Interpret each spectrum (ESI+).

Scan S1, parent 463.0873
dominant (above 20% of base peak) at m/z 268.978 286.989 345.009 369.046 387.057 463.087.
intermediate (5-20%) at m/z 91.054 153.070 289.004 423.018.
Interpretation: Fragments with one fitting formula: 153.070 C12H9+, 91.054 C7H7+. Candidate ion formulas, none certain: C25H20ClN2O3S+ 0.23. RT = 21.8 min

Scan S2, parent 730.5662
dominant (above 20% of base peak) at m/z 59.049 [C3H7O+] 117.091 [C6H13O2+].
intermediate (5-20%) at m/z 57.070 [C4H9+] 115.111 [C7H15O+] 173.154 [C10H21O2+] 248.873.
minor (below 5%) at m/z 60.052 101.096 246.875.
Interpretation: C37H80NO12+; most likely C37H76O12 as [M+NH4]+. No structure assigned. Class: Organooxygen compounds. RT = 20.4 min.
Structure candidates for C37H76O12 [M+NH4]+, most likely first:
  CCCCOCC(C)OCC(C)OCC(C)OCC(C)OCC(C)OCC(C)OCC(C)OCC(C)OCC(C)OCC(C)OCC(C)O: 35%
  CCCCOC(C)COC(C)COC(C)COC(C)COC(C)COC(C)COC(C)COC(C)COC(C)COC(C)COC(C)CO: 20%
  CCCCOCCCOCCCOCCCOCCCOCCCOCCCOCCCOCCCOCCCOCCCOCCCO: 3%
  none of these: 42%

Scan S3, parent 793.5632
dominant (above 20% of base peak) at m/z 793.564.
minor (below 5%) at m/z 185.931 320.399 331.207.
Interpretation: Ion formula probably C40H82NaO13+. This ion alone may not settle the call. RT = 20.8 min

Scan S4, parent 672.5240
dominant (above 20% of base peak) at m/z 59.049 [C3H7O+].
intermediate (5-20%) at m/z 57.070 [C4H9+] 60.052 115.111 [C7H15O+] 117.091 [C6H13O2+] 173.152.
minor (below 5%) at m/z 87.876 116.057 616.603.
Interpretation: Ion formula probably C34H74NO11+. This ion alone may not settle the call. RT = 20.1 min

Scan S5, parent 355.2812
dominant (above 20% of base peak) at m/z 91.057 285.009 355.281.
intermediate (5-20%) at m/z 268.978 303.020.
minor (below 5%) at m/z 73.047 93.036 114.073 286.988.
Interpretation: Composition C19H40NaO4+; not identified further. This ion alone may not settle the call. RT = 20.3 min

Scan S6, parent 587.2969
dominant (above 20% of base peak) at m/z 513.224 [C30H34NaO6+ (loss of C4H10O)] 545.250 [C31H38NaO7+ (loss of C3H6)] 587.297 [C34H44NaO7+ (precursor)].
minor (below 5%) at m/z 499.050 514.227 531.237 546.252.
Interpretation: Ion formula probably C34H44NaO7+. A better scan would help confirm this. RT = 20.7 min

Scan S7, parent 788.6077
dominant (above 20% of base peak) at m/z 59.049 [C3H7O+] 117.091 [C6H13O2+].
intermediate (5-20%) at m/z 57.070 [C4H9+] 115.111 [C7H15O+] 173.153 [C10H21O2+].
minor (below 5%) at m/z 723.199.
Interpretation: C40H86NO13+; most likely C40H82O13 as [M+NH4]+. No structure assigned. RT = 20.8 min.
Structure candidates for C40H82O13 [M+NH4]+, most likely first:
  CCCCOCC(C)OCC(C)OCC(C)OCC(C)OCC(C)OCC(C)OCC(C)OCC(C)OCC(C)OCC(C)OCC(C)OCC(C)O: 40%
  CCCCOC(C)COC(C)COC(C)COC(C)COC(C)COC(C)COC(C)COC(C)COC(C)COC(C)COC(C)COC(C)CO: 26%
  none of these: 34%

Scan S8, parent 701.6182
dominant (above 20% of base peak) at m/z 105.070 [C8H9+] 131.085 [C10H11+] 355.299 [C25H39O+] 384.326 [C26H42NO+].
intermediate (5-20%) at m/z 117.070 [C9H9+] 145.101 [C11H13+] 367.299 [C26H39O+].
minor (below 5%) at m/z 173.132 [C13H17+] 187.147 [C14H19+] 201.164 [C15H21+].
Interpretation: [M+H]+ of C44H80N2O4; a weak lead is CCCCCCC(O)CCCCCCCCCCC(=O)NCc1cccc(CNC(=O)CCCCCCCCCCC(O)CCCCCC)c1 or something close to it. RT = 22.0 min.
Structure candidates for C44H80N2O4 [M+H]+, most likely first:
  CCCCCCC(O)CCCCCCCCCCC(=O)NCc1cccc(CNC(=O)CCCCCCCCCCC(O)CCCCCC)c1: 52%
  none of these: 48%

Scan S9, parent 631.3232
dominant (above 20% of base peak) at m/z 181.011 [C6H6NaO5+] 572.309 [C34H45NaO6+•] 631.323 [C36H48NaO8+ (precursor)].
intermediate (5-20%) at m/z 573.314 603.327 [C35H48NaO7+ (loss of CO)].
minor (below 5%) at m/z 233.152 487.242 487.323 575.330 604.332.
Interpretation: Ion formula probably C36H48NaO8+. RT = 20.6 min

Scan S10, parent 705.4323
dominant (above 20% of base peak) at m/z 423.325 [C29H43O2+] 424.329 445.307 [C29H42NaO2+].
intermediate (5-20%) at m/z 153.016 [C5H6NaO4+] 241.068 [C9H14NaO6+] 446.311 559.338 [C34H48NaO5+ (loss of C7H14O3)] 577.349 [C34H50NaO6+ (loss of C7H12O2)] 619.396 [C37H56NaO6+ (loss of C4H6O2)] 705.432 [C41H62NaO8+ (precursor)].
Interpretation: Ion formula probably C41H62NaO8+. RT = 21.6 min

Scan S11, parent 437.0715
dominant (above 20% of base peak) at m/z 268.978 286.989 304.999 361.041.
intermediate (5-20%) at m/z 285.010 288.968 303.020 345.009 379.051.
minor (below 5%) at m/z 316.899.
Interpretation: Candidate ion formulas, none certain: C23H18ClN2O3S+ 0.12. RT = 21.3 min

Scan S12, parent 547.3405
dominant (above 20% of base peak) at m/z 319.133 [C21H19O3+] 375.195 [C25H27O3+ (loss of C10H20O2)] 376.199 431.258 [C29H35O3+ (loss of C6H12O2)].
intermediate (5-20%) at m/z 263.070 [C17H11O3+] 320.136 351.159 [C22H23O4+ (loss of C13H24O)] 407.221 [C26H31O4+ (loss of C9H16O)] 432.261 463.283 [C30H39O4+ (loss of C5H8O)].
Interpretation: Ion formula probably C35H47O5+. A better scan would help confirm this. RT = 21.5 min

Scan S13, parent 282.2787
dominant (above 20% of base peak) at m/z 69.070 [C5H9+] 83.085 [C6H11+ (loss of C12H25NO)] 95.085 [C7H11+ (loss of C11H25NO)] 97.101 [C7H13+ (loss of C11H23NO)] 111.117 [C8H15+ (loss of C10H21NO)] 114.091 [C6H12NO+ (loss of C12H24)] 135.117 [C10H15+ (loss of C8H21NO)] 149.132 [C11H17+ (loss of C7H19NO)] 247.242 [C18H31+ (loss of H2O + NH3)] 282.279 [C18H36NO+ (precursor)].
Interpretation: Tentatively the lipid FA 18:1 amide (C18H35NO, [M+H]+). RT = 20.6 min

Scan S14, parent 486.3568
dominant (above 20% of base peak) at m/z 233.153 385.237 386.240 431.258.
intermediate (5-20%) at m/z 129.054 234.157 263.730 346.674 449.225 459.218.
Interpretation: Ion formula probably C30H48NO4+. RT = 21.5 min

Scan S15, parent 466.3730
dominant (above 20% of base peak) at m/z 89.059 117.054 [C5H9O3+] 133.086.
intermediate (5-20%) at m/z 57.070 [C4H9+] 59.049 [C3H7O+] 71.085 [C5H11+] 85.101 [C6H13+] 87.044 [C4H7O2+] 131.070 [C6H11O3+] 385.311.
Interpretation: [M+NH4]+ of C24H48O7; a weak lead is CCCCCCCCCCCCCOCCOCCOCCOCCOCC(=O)OC or something close to it. RT = 20.2 min.
Structure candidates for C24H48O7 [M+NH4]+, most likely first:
  CCCCCCCCCCCCCOCCOCCOCCOCCOCC(=O)OC: 56%
  none of these: 44%

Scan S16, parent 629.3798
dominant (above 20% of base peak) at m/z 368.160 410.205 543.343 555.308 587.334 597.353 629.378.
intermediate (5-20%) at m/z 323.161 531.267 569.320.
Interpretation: Losses from the precursor: CH4O to 597.353, C3H6 to 587.334. RT = 21.9 min

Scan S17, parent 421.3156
dominant (above 20% of base peak) at m/z 71.085 [C5H11+] 85.101 [C6H13+] 89.059 [C4H9O2+] 117.054 [C5H9O3+] 133.085 [C6H13O3+] 146.982 321.143.
intermediate (5-20%) at m/z 57.070 [C4H9+] 59.049 [C3H7O+] 233.153.
Interpretation: C22H45O7+; most likely C22H44O7 as [M+H]+. No structure assigned. RT = 20.2 min.
Structure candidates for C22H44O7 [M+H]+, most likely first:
  CCCCCCCCCCCOCCOCCOCCOCCOCC(=O)OC (in silico): 10%
  none of these: 90%

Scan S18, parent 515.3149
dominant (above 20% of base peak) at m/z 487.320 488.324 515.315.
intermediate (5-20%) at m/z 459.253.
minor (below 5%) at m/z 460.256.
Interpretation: Losses from the precursor: CO to 487.320, C4H8 to 459.253. RT = 22.0 min

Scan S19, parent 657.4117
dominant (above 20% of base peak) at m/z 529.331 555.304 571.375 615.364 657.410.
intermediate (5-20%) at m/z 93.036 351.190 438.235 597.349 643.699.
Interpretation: Losses from the precursor: C3H6 to 615.364. RT = 22.4 min

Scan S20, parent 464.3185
dominant (above 20% of base peak) at m/z 116.053 [C5H10NS+] 156.138 [C9H18NO+] 172.115 [C9H18NS+] 352.194 [C19H30NO3S+ (loss of C8H16)].
intermediate (5-20%) at m/z 57.070 [C4H9+] 59.990 [CH2NS+] 173.119 320.168 [C18H26NO2S+ (loss of C9H20O)] 408.257 [C23H38NO3S+ (loss of C4H8)].
minor (below 5%) at m/z 100.075 [C5H10NO+].
Interpretation: C27H46NO3S+; most likely C27H45NO3S as [M+H]+. No structure assigned. RT = 21.8 min

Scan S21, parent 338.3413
dominant (above 20% of base peak) at m/z 69.070 [C5H9+] 83.085 [C6H11+] 95.085 [C7H11+] 97.101 [C7H13+] 109.101 [C8H13+] 111.117 [C8H15+] 114.091 [C6H12NO+] 121.101 [C9H13+] 135.117 [C10H15+] 338.341 [C22H44NO+ (precursor)].
Interpretation: C22H44NO+; most likely C22H43NO as [M+H]+. No structure assigned. Class: Fatty Acyls. RT = 22.2 min

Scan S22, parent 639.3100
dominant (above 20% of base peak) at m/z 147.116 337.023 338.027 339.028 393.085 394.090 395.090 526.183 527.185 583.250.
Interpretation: Ion formula probably C33H51O8P2+. What was isolated is the M+2 isotope of that ion. RT = 20.9 min

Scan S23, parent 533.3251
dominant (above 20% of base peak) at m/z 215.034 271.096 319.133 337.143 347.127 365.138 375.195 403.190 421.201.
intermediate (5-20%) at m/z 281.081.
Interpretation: Candidate ion formulas, none certain: C34H45O5+ 0.82; C26H49N2O7S+ 0.09. If C34H45O5+: fragment formulas: 421.201 C26H29O5+, 403.190 C26H27O4+, 375.195 C25H27O3+, 365.138 C22H21O5+, 347.127 C22H19O4+, 337.143 C21H21O4+, 319.133 C21H19O3+, 281.081 C17H13O4+, 271.096 C16H15O4+, 215.034 C12H7O4+. RT = 21.9 min

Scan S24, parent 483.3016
dominant (above 20% of base peak) at m/z 371.177 [C22H28O3P+ (loss of C8H16)] 427.239 [C26H36O3P+ (loss of C4H8)].
intermediate (5-20%) at m/z 315.114 [C18H20O3P+ (loss of C12H24)].
minor (below 5%) at m/z 57.070 372.180 483.305 [C30H44O3P+ (precursor)].
Interpretation: C30H44O3P+; most likely C30H43O3P as [M+H]+. No structure assigned. RT = 22.1 min.
Structure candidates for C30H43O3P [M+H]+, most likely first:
  CC(C)(C)c1cc2c(c(C(C)(C)C)c1)OP(C=O)Oc1c(cc(C(C)(C)C)cc1C(C)(C)C)C2: 21%
  none of these: 79%

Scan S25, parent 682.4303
dominant (above 20% of base peak) at m/z 185.096 [C13H13O+] 186.099 219.174 [C15H23O+] 359.149 [C20H23O6+].
intermediate (5-20%) at m/z 154.124 197.097 267.174 [C19H23O+] 271.096 [C16H15O4+] 405.170.
minor (below 5%) at m/z 577.308.
Interpretation: Ion formula probably C40H60NO8+. RT = 21.2 min

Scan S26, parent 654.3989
dominant (above 20% of base peak) at m/z 233.153 [C15H21O2+] 403.175 [C22H27O7+] 549.323 [C37H43NO3+•].
intermediate (5-20%) at m/z 89.059 159.959 187.111 [C13H15O+] 226.200 292.306 363.900 654.396 [C38H56NO8+ (precursor)].
Interpretation: Composition C38H56NO8+; not identified further. A better scan would help confirm this. RT = 20.7 min

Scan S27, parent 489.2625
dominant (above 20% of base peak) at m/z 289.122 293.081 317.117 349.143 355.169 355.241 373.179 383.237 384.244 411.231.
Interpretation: Candidate ion formulas, none certain: C31H37O5+ 0.84. If C31H37O5+: assigned ions: 411.231 C29H31O2+, 383.237 C28H31O+, 373.179 C25H25O3+, 355.241 C27H31+, 355.169 C25H23O2+, 349.143 C22H21O4+, 317.117 C21H17O3+, 293.081 C18H13O4+, 289.122 C20H17O2+. RT = 20.2 min

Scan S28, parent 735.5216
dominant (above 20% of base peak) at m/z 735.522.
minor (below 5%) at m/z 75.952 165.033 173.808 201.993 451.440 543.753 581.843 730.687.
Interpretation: Ion formula probably C37H76NaO12+. This ion alone may not settle the call. RT = 20.5 min

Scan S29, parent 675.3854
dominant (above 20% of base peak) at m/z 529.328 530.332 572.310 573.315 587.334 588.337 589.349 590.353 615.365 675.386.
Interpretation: Losses from the precursor: C2H4O2 to 615.365, C6H10O4 to 529.328. RT = 21.2 min

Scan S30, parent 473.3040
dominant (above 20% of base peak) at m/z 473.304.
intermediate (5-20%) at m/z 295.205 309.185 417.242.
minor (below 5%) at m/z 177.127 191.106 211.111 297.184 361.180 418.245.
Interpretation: Losses from the precursor: C4H8 to 417.242. Candidate ion formulas, none certain: C32H41O3+ 0.65. Top candidate: [M+H]+ of C32H40O3. If C32H41O3+: main product ions: 417.242 C28H33O3+, 361.180 C24H25O3+, 309.185 C21H25O2+, 297.184 C20H25O2+, 295.205 C21H27O+, 211.111 C15H15O+, 191.106 C12H15O2+, 177.127 C12H17O+. RT = 20.9 min

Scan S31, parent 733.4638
dominant (above 20% of base peak) at m/z 423.326 [C29H43O2+] 424.329 445.308 [C29H42NaO2+] 605.381.
intermediate (5-20%) at m/z 181.047 [C7H10NaO4+] 269.100 [C11H18NaO6+] 446.311 587.371 [C36H52NaO5+ (loss of C7H14O3)] 606.385 647.427 [C39H60NaO6+ (loss of C4H6O2)].
Interpretation: C43H66NaO8+; most likely C43H66O8 as [M+Na]+. No structure assigned. RT = 22.0 min

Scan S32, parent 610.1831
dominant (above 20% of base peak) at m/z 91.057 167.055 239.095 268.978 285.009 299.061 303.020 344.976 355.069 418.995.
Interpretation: Likely siloxane background ion. RT = 22.6 min

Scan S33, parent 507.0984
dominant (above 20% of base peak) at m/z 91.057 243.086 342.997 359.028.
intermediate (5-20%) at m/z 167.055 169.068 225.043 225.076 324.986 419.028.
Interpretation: Likely siloxane background ion. RT = 21.7 min

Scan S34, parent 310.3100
dominant (above 20% of base peak) at m/z 228.232 [C14H30NO+ (loss of C6H10)] 310.310 [C20H40NO+ (precursor)].
intermediate (5-20%) at m/z 305.032.
Interpretation: C20H40NO+; most likely C20H39NO as [M+H]+. No structure assigned. RT = 21.4 min.
Structure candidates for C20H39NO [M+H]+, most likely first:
  N-cyclohexyltetradecanamide, CCCCCCCCCCCCCC(=O)NC1CCCCC1: 22%
  none of these: 78%

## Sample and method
Source given for the study: environmental samples
MS platform: Q Exactive
Study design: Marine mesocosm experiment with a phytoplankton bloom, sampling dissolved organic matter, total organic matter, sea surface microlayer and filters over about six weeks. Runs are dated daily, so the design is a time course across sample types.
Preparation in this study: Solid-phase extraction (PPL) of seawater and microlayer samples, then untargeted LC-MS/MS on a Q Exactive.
Setting: seaspray mesocosm
Material: sea surface microlayer
Extract: solid-phase extraction (PPL)
Study: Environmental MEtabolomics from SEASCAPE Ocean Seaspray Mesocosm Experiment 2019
